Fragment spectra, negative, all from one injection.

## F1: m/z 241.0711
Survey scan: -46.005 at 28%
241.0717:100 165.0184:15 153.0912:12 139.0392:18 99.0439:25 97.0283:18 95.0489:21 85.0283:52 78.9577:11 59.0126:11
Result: Tentative composition C11H13O6-. Eluted at 142 s. CE 35.

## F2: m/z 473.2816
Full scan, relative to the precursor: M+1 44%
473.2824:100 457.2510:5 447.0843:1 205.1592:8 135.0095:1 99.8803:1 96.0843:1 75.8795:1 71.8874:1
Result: Tentative composition C28H42O4P-. A better scan would help confirm this. Eluted at 142 s. CE 35.

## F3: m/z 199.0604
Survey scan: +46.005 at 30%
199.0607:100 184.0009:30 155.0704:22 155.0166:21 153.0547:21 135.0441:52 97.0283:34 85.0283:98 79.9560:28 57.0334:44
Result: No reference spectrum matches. No formula scored well. Precursor loses CO2 to 155.0704, CH2O2 to 153.0547, CH2O2 + H2O to 135.0441. Eluted at 146 s. CE 35.

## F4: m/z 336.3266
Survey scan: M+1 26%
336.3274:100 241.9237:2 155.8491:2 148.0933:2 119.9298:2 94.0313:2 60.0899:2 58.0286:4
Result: Tentative composition C22H42NO-. A better scan would help confirm this. Eluted at 151 s. CE 35.

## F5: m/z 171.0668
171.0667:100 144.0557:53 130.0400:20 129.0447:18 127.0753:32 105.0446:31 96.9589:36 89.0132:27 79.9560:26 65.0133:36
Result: Composition C9H7N4-; not identified further. May be an in-source fragment. The spectrum may be mixed. Eluted at 159 s. CE 35.

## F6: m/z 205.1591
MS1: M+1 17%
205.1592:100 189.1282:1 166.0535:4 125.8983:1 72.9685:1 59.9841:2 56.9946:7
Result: Tentative composition C14H21O-. May be an in-source fragment. Eluted at 160 s. CE 35.

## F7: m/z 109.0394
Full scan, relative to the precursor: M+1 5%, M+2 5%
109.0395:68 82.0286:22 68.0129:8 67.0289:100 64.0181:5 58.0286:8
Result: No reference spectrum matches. No formula scored well. Precursor loses HCN to 82.0286, C2H2O to 67.0289. Eluted at 161 s. CE 35.

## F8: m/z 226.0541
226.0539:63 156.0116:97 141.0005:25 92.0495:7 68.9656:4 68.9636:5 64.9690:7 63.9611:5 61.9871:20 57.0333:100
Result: Tentative composition C10H12NO3S-. The call may need more than this one scan. Eluted at 161 s. CE 35.

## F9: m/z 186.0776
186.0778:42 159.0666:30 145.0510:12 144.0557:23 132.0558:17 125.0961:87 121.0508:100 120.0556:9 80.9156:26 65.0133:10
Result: Composition C9H8N5-; not identified further. A better scan would help confirm this. Eluted at 165 s. CE 35.

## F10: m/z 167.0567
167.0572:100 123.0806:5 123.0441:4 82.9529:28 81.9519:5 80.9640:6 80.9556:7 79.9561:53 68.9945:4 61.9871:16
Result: Reads as inorganic or metal-containing ion. Confidence 0.80. The spectrum may be mixed. Eluted at 167 s. CE 35.

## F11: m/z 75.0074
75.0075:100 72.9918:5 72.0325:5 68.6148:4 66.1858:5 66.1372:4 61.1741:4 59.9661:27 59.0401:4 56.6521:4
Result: Reads as inorganic or metal-containing ion. A better scan would help confirm this. Confidence 0.78. Eluted at 170 s. CE 35.

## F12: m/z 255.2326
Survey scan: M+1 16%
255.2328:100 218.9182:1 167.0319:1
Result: Composition C16H31O2-; not identified further. Eluted at 177 s. CE 35.

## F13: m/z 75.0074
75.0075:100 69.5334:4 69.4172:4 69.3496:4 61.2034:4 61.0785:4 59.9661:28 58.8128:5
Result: Reads as inorganic or metal-containing ion. A better scan would help confirm this. Confidence 0.78. Eluted at 182 s. CE 35.

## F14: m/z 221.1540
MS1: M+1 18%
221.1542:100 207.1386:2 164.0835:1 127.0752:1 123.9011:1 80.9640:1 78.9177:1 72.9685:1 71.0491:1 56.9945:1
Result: Tentative composition C14H21O2-. A better scan would help confirm this. Eluted at 186 s. CE 35.

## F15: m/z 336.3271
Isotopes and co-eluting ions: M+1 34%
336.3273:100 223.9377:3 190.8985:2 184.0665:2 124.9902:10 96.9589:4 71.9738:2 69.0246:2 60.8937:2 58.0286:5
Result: Tentative composition C22H42NO-. A better scan would help confirm this. Eluted at 187 s. CE 35.

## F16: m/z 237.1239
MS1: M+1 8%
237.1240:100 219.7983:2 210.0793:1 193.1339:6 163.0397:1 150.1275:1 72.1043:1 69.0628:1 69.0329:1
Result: Tentative composition C12H17N2O3-. Eluted at 187 s. CE 35.

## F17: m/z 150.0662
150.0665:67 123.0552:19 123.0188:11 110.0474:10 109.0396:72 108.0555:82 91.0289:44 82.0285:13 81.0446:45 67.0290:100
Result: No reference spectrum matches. No formula scored well. Precursor loses HCN to 123.0552, C2H2O to 108.0555. Eluted at 188 s. CE 35.

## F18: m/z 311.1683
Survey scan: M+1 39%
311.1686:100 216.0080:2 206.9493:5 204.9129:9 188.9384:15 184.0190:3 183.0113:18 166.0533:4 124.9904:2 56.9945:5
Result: Likely formula C17H28O3S ([M-H]-, ion C17H27O3S-). Eluted at 191 s. CE 35.

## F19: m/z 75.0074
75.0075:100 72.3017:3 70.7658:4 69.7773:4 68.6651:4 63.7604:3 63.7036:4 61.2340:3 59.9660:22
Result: Reads as inorganic or metal-containing ion. A better scan would help confirm this. Confidence 0.78. Eluted at 192 s. CE 35.

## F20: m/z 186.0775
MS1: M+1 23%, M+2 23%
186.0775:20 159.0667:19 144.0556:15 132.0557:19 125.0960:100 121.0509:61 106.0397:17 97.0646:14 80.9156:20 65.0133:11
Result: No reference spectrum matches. No formula scored well. Precursor loses HCN to 159.0667. By mass alone: 159.0667 C7H11O4-. Eluted at 194 s. CE 35.

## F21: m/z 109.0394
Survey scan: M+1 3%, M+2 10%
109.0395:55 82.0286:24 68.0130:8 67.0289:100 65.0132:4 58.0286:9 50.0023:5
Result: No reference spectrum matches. No formula scored well. Precursor loses HCN to 82.0286, C2H2O to 67.0289. Eluted at 195 s. CE 35.

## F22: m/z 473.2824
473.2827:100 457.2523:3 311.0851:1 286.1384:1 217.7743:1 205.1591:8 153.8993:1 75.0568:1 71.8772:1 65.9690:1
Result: Tentative composition C28H42O4P-. A better scan would help confirm this. Eluted at 196 s. CE 35.

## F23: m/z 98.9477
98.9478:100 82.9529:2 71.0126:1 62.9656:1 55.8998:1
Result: Reads as inorganic or metal-containing ion. Confidence 0.65. Eluted at 202 s. CE 35.

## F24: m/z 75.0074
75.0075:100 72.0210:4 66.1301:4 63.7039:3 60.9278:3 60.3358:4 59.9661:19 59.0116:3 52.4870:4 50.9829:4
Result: Reads as inorganic or metal-containing ion. Confidence 0.65. Eluted at 204 s. CE 35.

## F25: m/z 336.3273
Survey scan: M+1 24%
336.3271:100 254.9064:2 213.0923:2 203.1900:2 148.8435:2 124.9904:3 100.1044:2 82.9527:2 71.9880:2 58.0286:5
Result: Composition C22H42NO-; not identified further. A better scan would help confirm this. Eluted at 210 s. CE 35.

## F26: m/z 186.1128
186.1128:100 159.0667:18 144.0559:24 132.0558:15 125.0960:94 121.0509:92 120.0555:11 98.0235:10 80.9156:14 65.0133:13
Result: Likely formula C9H17NO3 ([M-H]-, ion C9H16NO3-). Eluted at 211 s. CE 35.

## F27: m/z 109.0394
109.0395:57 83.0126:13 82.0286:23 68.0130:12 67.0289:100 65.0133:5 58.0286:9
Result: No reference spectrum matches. No formula scored well. Precursor loses HCN to 82.0286, C2H2O to 67.0289. Eluted at 216 s. CE 35.

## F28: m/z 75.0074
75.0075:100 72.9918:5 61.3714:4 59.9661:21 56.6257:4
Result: Reads as inorganic or metal-containing ion. A better scan would help confirm this. Confidence 0.78. Eluted at 217 s. CE 35.

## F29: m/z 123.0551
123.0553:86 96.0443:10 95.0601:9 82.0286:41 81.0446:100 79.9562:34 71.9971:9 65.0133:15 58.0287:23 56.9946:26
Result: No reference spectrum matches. No formula scored well. Precursor loses C2H2O to 81.0446. The spectrum may be mixed. Eluted at 218 s. CE 35.

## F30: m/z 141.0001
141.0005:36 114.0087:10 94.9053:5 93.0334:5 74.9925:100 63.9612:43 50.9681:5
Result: Reads as inorganic or metal-containing ion. A better scan would help confirm this. Confidence 0.76. Eluted at 219 s. CE 35.

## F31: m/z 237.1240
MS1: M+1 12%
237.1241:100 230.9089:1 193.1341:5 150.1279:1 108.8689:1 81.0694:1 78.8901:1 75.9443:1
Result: Composition C12H17N2O3-; not identified further. A better scan would help confirm this. Eluted at 222 s. CE 35.

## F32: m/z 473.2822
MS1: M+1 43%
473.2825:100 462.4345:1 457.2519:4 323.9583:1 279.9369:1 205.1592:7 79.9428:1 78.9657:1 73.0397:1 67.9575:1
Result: Tentative composition C28H42O4P-. Eluted at 227 s. CE 35.

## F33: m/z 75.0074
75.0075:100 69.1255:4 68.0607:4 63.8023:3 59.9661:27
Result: Reads as inorganic or metal-containing ion. A better scan would help confirm this. Confidence 0.78. Eluted at 230 s. CE 35.

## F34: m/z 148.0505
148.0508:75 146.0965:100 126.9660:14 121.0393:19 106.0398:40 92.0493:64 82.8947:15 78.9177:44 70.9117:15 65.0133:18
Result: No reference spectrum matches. No formula scored well. Precursor loses HCN to 121.0393, C2H2O to 106.0398. Eluted at 232 s. CE 35.

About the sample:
Instrument: Q Exactive
Preparation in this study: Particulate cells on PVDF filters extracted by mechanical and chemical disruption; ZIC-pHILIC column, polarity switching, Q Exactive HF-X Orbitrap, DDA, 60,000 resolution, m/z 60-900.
Material: marine particulate matter on filter
Setting: Puget Sound seawater, 8 m depth, summer
Method: HILIC negative mode DDA
Treatment: 13C7,15N-labelled homarine
Dose: 90 nM
Latitude and longitude as deposited: 48.15 N, 123.01 W
Time: 6 hours
Data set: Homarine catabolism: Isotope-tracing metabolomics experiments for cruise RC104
